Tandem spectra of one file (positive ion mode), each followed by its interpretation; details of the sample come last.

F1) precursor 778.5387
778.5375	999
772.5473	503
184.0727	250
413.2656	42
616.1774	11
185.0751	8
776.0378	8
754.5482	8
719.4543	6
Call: Ion formula probably C44H77NO8P+. tR 324 s.

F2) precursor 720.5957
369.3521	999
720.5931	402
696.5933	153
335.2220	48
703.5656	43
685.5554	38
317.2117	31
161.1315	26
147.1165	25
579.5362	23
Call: Likely CCCCCC(O)C=CC1C(=O)C=CC1CC=CCCCC(=O)OC1CCC2(C)C(=CCC3C2CCC2(C)C(C(C)CCCC(C)C)CCC32)C1 (C47H74O4, [M+NH4]+). tR 560 s.
Candidates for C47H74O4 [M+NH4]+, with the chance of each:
- CCCCCC(O)C=CC1C(=O)C=CC1CC=CCCCC(=O)OC1CCC2(C)C(=CCC3C2CCC2(C)C(C(C)CCCC(C)C)CCC32)C1, p=0.74
- none of these, p=0.26
Peaks:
- 335.2220 = C20H31O4+ from *OC(=O)CCCC=CCC1C=CC(=O)C1C=CC(O)CCCCC
- 369.3521 = C27H45+ from *C1CCC2(C)C(=CCC3C2CCC2(C)C(C(C)CCCC(C)C)CCC32)C1
- 703.5656 = C47H75O4+ loss of NH3
- 720.5931 = precursor

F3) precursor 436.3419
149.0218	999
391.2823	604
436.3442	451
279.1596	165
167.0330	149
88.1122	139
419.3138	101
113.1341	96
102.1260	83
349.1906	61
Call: Ion formula probably C26H46NO4+. A better scan would help confirm this. tR 682 s.
Peaks:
- 167.0330 = C8H7O4+
- 279.1596 = C16H23O4+
- 391.2823 = C24H39O4+ loss of C2H7N
- 419.3138 = C26H43O4+ loss of NH3
- 436.3442 = precursor

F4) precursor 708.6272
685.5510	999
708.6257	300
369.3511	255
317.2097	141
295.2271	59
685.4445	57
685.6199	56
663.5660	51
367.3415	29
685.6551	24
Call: Ion formula C47H82NO3+; adduct and structure open. A better scan would help confirm this. Some main peaks are unassigned, so the spectrum may be mixed. tR 573 s.

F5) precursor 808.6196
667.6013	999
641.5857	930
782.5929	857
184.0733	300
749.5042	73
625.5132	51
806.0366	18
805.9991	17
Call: Ion formula probably C47H87NO7P+. A better scan would help confirm this. tR 481 s.
Peaks:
- 184.0733 = C5H15NO4P+
- 625.5132 = C34H74O7P+
- 641.5857 = C43H77O3+
- 667.6013 = C45H79O3+

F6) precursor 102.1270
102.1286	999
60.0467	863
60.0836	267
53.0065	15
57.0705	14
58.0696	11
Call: Ion formula probably C6H16N+. tR 505 s.

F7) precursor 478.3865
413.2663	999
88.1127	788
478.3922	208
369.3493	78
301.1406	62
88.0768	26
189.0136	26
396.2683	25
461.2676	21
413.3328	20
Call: Ion formula probably C29H52NO4+. A better scan would help confirm this. Some main peaks are unassigned, so the spectrum may be mixed. tR 485 s.

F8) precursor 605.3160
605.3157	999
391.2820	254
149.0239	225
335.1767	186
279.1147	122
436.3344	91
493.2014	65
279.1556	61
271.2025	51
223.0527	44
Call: Ion formula probably C33H51O6P2+. tR 465 s.
Peaks:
- 149.0239 = C8H5O3+
- 605.3157 = precursor

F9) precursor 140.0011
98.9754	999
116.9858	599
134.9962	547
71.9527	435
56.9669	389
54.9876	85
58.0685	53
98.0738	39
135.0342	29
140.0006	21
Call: Likely inorganic or metal-containing ion. tR 1081 s.

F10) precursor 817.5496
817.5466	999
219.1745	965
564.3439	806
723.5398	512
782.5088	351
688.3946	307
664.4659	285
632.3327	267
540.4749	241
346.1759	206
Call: Ion formula probably C48H73N4O7+. A better scan would help confirm this. tR 318 s.
Peaks:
- 219.1745 = C15H23O+
- 346.1759 = C18H24N3O4+
- 564.3439 = C33H46N3O5+
- 632.3327 = C36H46N3O7+
- 664.4659 = C40H62N3O5+
- 688.3946 = C40H54N3O7+
- 782.5088 = C48H68N3O6+ loss of H2O + NH3
- 817.5466 = precursor

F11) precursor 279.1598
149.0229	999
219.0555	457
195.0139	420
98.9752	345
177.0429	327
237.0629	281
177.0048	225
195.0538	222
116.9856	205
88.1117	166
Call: C16H23O4+; most likely C16H22O4 as [M+H]+. No structure assigned. Some main peaks are unassigned, so the spectrum may be mixed. tR 495 s.

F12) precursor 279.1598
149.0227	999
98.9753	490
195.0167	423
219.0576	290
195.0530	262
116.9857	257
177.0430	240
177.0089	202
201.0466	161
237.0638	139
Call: C16H23O4+; most likely C16H22O4 as [M+H]+. No structure assigned. Some main peaks are unassigned, so the spectrum may be mixed. tR 516 s.

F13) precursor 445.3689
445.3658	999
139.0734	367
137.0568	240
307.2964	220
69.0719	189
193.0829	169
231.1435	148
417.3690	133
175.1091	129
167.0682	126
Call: Ion formula probably C29H49O3+. tR 575 s.

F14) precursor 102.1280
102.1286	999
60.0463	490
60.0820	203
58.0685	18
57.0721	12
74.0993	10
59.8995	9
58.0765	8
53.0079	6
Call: C6H16N+; most likely C6H15N as [M+H]+. No structure assigned. tR 464 s.

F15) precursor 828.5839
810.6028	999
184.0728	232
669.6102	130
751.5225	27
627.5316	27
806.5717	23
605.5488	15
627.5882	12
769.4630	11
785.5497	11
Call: Ion formula probably C47H84NNaO7P+. This ion alone may not settle the call. Some main peaks are unassigned, so the spectrum may be mixed. tR 489 s.

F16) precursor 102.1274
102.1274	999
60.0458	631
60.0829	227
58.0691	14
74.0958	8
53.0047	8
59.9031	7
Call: Ion formula probably C6H16N+. tR 482 s.

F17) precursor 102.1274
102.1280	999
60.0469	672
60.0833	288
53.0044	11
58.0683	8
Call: Ion formula probably C6H16N+. tR 330 s.

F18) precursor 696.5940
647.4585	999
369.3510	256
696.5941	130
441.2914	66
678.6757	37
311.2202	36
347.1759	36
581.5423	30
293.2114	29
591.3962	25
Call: C45H78NO4+; most likely C45H74O4 as [M+NH4]+. No structure assigned. Some main peaks are unassigned, so the spectrum may be mixed. tR 547 s.

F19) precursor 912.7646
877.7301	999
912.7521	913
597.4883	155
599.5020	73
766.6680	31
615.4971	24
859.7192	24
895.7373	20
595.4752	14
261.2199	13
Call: Ion formula probably C57H102NO7+. tR 535 s.
Peaks:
- 597.4883 = C39H65O4+
- 599.5020 = C39H67O4+
- 877.7301 = C57H97O6+ loss of H2O + NH3

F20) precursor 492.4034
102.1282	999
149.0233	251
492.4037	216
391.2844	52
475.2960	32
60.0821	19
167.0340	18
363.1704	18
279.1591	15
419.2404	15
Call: Ion formula probably C30H54NO4+. A better scan would help confirm this. tR 675 s.
Peaks:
- 149.0233 = C8H5O3+
- 391.2844 = C24H39O4+
- 492.4037 = precursor

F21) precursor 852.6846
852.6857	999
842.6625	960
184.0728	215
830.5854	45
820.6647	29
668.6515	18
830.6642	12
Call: Ion formula probably C48H95NNaO9+. This ion alone may not settle the call. tR 494 s.

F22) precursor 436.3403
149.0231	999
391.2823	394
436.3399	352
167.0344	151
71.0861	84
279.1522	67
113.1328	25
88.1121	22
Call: C26H46NO4+; most likely C26H42O4 as [M+NH4]+. No structure assigned. Likely class: Benzene and substituted derivatives. A better scan would help confirm this. tR 480 s.
Peaks:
- 71.0861 = C5H11+
- 149.0231 = C8H5O3+
- 167.0344 = C8H7O4+
- 391.2823 = C24H39O4+ loss of C2H7N
- 436.3399 = precursor

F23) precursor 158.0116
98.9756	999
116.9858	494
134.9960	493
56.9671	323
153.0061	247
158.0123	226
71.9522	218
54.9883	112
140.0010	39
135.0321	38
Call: Likely inorganic or metal-containing ion. tR 1096 s.

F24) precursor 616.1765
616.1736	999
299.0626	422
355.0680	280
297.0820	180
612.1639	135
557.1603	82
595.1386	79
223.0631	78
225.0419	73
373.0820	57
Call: Likely siloxane background ion. tR 320 s.

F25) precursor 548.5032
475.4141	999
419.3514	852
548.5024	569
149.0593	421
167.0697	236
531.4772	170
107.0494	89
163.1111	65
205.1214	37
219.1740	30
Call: Likely Irganox 1076, CCCCCCCCCCCCCCCCCCOC(=O)CCc1cc(C(C)(C)C)c(O)c(C(C)(C)C)c1 or a close isomer (C35H62O3, [M+NH4]+). tR 500 s.
Candidates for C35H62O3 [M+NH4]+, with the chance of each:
- Irganox 1076, CCCCCCCCCCCCCCCCCCOC(=O)CCc1cc(C(C)(C)C)c(O)c(C(C)(C)C)c1, p=0.77
- octadecyl 3-(2,3-ditert-butyl-4-hydroxyphenyl)propanoate, CCCCCCCCCCCCCCCCCCOC(=O)CCc1ccc(O)c(C(C)(C)C)c1C(C)(C)C, p=0.03
- none of these, p=0.20
Peaks:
- 107.0494 = C7H7O+
- 149.0593 = C9H9O2+
- 163.1111 = C11H15O+
- 167.0697 = C9H11O3+
- 419.3514 = C27H47O3+
- 475.4141 = C31H55O3+ loss of C4H11N
- 531.4772 = C35H63O3+ loss of NH3
- 548.5024 = precursor

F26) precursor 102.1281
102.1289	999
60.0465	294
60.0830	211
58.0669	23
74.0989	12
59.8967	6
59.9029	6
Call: Ion formula probably C6H16N+. tR 575 s.

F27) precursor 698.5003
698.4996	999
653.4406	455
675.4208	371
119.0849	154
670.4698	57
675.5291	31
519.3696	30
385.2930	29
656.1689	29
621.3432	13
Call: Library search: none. No formula scored well. Neutral losses: C2H4 to 670.4698, C2H7N to 653.4406. tR 328 s.

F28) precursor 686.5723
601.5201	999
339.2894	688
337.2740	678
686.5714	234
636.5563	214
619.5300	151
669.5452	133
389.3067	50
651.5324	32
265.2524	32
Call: Ion formula probably C43H76NO5+. tR 462 s.
Peaks:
- 337.2740 = C21H37O3+
- 339.2894 = C21H39O3+
- 389.3067 = C25H41O3+
- 601.5201 = C39H69O4+ loss of C4H7NO
- 619.5300 = C39H71O5+ loss of C4H5N
- 636.5563 = C39H74NO5+ loss of C4H2
- 669.5452 = C43H73O5+ loss of NH3
- 686.5714 = precursor

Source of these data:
Source: Mus musculus
Preparation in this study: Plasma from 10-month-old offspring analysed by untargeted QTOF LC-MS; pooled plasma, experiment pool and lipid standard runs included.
Treatment: maternal Western diet plus BPA
Material: plasma
Time: 10 months
Study: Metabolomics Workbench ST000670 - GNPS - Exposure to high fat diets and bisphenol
